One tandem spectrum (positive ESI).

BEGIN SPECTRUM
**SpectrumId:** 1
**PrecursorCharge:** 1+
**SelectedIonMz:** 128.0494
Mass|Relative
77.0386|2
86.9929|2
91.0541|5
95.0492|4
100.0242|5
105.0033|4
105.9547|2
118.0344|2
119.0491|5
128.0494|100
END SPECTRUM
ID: The ion is C9H6N+. Another ion of the same compound would help confirm this. Retention time: 1.1 min.

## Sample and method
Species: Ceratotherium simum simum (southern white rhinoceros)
Acquired on: Q Exactive
Study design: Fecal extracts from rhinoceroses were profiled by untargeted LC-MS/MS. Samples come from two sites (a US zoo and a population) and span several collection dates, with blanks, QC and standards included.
Run details: method: C18 reverse phase, positive ESI, Q Exactive; sex: female; extract: methanol-water (1:1); setting: zoo; latitude and longitude as deposited: 32.88 N, 117.23 W; material: feces; health: healthy
Project: SD Zoo - Rhino fecal samples 2019
Tags: Rhino, fecal
MassIVE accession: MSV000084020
